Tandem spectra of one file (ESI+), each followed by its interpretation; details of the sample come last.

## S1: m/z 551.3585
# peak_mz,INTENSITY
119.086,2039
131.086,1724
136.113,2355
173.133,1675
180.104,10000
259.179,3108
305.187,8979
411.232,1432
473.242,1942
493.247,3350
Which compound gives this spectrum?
Fragments with one fitting formula: 173.133 C13H17+, 131.086 C10H11+, 119.086 C9H11+. No confident formula. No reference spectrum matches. Retention time: 5.2 min.

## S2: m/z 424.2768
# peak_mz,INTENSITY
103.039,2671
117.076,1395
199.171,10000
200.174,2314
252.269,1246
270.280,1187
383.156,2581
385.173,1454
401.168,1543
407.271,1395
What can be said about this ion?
Fragments with one fitting formula: 103.039 C4H7O3+. No confident formula. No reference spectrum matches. Retention time: 5.6 min.

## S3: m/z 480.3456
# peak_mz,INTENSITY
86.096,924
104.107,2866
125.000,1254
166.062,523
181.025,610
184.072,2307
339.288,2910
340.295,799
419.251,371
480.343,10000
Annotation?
C24H51NO6P+; most likely C24H50NO6P as [M+H]+. No structure assigned. Class: Glycerophospholipids. Confidence 0.94. Retention time: 6.0 min.
Annotated peaks: 86.096 C5H12N+ | 104.107 C5H14NO+ | 125.000 C2H6O4P+ | 166.062 C5H13NO3P+ | 339.288 C21H39O3+ | 480.343 C24H51NO6P+ (precursor)

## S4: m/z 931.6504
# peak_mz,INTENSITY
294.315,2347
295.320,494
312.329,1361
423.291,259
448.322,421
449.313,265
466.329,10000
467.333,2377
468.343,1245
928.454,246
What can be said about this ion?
Tentative composition C46H97N2O12P2+. Confidence 0.80. Retention time: 6.5 min.
Annotated peaks: 294.315 C20H40N+ | 466.329 C23H49NO6P+ | 468.343 C23H51NO6P+

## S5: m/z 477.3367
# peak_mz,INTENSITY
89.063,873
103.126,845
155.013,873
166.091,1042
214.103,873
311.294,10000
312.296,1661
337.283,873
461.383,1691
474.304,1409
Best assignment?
No confident formula. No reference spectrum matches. Retention time: 8.2 min.

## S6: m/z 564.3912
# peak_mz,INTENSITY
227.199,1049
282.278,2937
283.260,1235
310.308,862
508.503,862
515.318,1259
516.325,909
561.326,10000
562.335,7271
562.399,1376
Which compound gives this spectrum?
No confident formula. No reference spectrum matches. Retention time: 10.1 min.

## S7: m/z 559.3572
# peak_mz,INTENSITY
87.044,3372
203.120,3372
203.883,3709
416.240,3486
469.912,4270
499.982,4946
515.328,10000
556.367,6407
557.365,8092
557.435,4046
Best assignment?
Fragments with one fitting formula: 87.044 C4H7O2+. No confident formula. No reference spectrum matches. Retention time: 10.3 min.

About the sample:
Organism or sample type: Homo sapiens
Mass spectrometer: maXis impact HD
Preparation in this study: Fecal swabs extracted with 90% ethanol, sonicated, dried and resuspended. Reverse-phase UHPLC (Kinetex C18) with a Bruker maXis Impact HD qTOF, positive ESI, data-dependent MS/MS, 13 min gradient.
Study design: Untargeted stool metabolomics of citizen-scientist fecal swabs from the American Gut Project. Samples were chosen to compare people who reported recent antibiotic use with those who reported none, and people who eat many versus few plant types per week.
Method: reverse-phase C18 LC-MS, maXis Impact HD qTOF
Material: stool (fecal swab)
Extract: 90% ethanol-water
Study: American Gut Phase 1 - Metabolomics
Keywords: human, stool, fecal, metabolome
